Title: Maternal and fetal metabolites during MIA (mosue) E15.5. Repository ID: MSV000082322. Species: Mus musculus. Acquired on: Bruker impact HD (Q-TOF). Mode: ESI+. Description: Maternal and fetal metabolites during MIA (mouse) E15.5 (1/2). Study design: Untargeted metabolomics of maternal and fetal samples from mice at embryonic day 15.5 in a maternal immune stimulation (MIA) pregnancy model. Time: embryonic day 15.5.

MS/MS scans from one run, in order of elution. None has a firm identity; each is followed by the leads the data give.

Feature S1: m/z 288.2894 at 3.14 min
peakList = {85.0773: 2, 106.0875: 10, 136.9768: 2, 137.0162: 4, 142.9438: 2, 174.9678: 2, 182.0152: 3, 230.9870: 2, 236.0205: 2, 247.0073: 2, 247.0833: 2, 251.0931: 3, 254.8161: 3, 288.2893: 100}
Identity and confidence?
Composition C17H38NO2+; not identified further.

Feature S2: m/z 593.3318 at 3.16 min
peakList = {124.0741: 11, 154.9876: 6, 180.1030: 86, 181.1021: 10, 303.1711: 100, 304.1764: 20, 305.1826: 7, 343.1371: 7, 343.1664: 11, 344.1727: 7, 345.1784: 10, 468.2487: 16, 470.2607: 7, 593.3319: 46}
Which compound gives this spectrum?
[M+H]+ of C33H44N4O6; best candidate, uncertain: Urobilinogen, CCC1=C(C)C(Cc2[nH]c(Cc3[nH]c(CC4NC(=O)C(C)=C4CC)c(C)c3CCC(=O)O)c(CCC(=O)O)c2C)NC1=O. Estimated probability 0.61.
Assigned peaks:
- 343.1371 = C17H19N4O4+
- 344.1727 = C22H22N3O+
- 345.1784 = C19H25N2O4+
- 470.2607 = C26H36N3O5+
- 593.3319 = precursor
Chance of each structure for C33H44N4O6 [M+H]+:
- Urobilinogen, CCC1=C(C)C(Cc2[nH]c(Cc3[nH]c(CC4NC(=O)C(C)=C4CC)c(C)c3CCC(=O)O)c(CCC(=O)O)c2C)NC1=O, p=0.61
- CCC1=C(C)C(Cc2[nH]c(Cc3[nH]c(CC4NC(=O)C(CC)=C4C)c(C)c3CCC(=O)O)c(CCC(=O)O)c2C)NC1=O, p=0.06
- other, p=0.33

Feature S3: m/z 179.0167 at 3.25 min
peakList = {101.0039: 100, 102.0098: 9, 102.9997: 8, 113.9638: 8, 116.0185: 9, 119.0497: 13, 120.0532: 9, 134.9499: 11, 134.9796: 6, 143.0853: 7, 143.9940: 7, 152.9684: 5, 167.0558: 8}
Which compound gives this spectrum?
Best ion formula, uncertain: C4H12NaO2S2+. A better scan would help confirm this.

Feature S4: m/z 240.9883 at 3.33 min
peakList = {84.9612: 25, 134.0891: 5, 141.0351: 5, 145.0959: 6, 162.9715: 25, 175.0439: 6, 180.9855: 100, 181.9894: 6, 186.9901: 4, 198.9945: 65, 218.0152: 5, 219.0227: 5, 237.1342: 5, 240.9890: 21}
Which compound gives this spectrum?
Likely inorganic or metal-containing ion. Estimated probability 0.80.

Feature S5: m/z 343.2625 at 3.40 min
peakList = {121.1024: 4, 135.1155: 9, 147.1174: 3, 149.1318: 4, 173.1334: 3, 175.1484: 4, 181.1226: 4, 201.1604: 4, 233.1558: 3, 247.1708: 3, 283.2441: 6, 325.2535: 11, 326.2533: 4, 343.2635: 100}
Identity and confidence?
Composition C23H35O2+; not identified further.

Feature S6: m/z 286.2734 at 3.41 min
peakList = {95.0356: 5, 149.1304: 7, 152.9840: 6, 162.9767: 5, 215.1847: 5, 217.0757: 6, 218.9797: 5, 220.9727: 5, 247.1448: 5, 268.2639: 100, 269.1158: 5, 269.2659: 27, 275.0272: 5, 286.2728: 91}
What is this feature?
Likely formula C17H35NO2 ([M+H]+, ion C17H36NO2+). Estimated probability 0.80.
Assigned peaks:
- 268.2639 = C17H34NO+ (loss of H2O)
- 286.2728 = precursor
Chance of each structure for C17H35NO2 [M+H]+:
- 3-dehydro-15-methylhexadecasphinganine, CC(C)CCCCCCCCCCCC(=O)C(N)CO, p=0.10
- other, p=0.90

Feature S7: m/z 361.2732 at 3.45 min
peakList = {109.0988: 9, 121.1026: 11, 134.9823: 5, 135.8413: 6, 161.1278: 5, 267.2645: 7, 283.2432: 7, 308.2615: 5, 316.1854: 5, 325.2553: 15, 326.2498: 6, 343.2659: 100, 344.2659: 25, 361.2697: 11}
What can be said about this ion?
Composition C23H37O3+; not identified further.

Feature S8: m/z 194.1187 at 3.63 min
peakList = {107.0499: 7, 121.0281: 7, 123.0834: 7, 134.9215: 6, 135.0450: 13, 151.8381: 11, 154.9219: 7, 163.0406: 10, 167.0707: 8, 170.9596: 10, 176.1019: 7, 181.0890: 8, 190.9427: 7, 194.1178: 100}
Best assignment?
Best ion formula, uncertain: C11H16NO2+. A better scan would help confirm this.

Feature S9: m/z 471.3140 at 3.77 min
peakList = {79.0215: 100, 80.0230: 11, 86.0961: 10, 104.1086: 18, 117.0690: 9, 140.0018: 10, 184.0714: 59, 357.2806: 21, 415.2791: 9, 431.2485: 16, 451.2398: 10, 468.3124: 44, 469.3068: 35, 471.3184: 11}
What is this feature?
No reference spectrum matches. Formula: undetermined. By mass alone: 117.0690 C9H9+, 86.0961 C5H12N+.

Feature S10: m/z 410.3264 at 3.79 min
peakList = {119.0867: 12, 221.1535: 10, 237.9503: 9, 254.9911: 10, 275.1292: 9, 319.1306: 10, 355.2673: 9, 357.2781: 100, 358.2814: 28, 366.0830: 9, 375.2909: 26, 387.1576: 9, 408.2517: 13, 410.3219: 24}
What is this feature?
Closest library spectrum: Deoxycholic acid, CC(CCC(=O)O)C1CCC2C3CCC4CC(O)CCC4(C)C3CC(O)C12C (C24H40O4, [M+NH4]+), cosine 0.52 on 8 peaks; too weak to name it. Formula: undetermined.

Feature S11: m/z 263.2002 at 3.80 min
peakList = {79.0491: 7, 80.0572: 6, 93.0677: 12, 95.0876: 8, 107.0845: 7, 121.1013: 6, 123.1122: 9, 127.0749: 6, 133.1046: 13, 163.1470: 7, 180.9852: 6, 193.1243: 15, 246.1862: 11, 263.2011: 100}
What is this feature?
Composition C17H27O2+; not identified further.

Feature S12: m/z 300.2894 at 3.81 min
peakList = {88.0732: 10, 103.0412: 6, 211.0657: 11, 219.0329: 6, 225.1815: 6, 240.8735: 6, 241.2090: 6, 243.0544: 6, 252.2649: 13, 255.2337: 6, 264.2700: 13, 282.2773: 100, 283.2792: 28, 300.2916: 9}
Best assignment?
Likely formula C18H37NO2 ([M+H]+, ion C18H38NO2+). Estimated probability 0.88.
Assigned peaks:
- 282.2773 = C18H36NO+ (loss of H2O)
- 300.2916 = precursor

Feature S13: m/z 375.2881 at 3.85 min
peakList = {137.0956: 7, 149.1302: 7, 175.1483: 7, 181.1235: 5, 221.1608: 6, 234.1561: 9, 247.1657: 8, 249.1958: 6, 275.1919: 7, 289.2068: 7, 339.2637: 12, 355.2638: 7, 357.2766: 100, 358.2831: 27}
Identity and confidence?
Likely formula C24H38O3 ([M+H]+, ion C24H39O3+). Estimated probability 0.77.
Assigned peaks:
- 137.0956 = C9H13O+
- 175.1483 = C13H19+
- 357.2766 = C24H37O2+ (loss of H2O)
- 358.2831 = C24H38O2+•

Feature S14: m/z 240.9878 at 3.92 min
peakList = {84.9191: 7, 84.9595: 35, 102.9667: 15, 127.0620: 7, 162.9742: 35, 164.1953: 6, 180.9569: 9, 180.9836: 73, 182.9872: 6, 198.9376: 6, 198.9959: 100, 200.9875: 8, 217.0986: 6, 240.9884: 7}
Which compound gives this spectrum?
Likely inorganic or metal-containing ion. Estimated probability 0.80.

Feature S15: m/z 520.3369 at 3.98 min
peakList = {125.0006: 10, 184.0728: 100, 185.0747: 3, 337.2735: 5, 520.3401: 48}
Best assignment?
Likely formula C26H50NO7P ([M+H]+, ion C26H51NO7P+). A better scan would help confirm this. Estimated probability 0.89.
Assigned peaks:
- 184.0728 = C5H15NO4P+
- 337.2735 = C21H37O3+
- 520.3401 = precursor
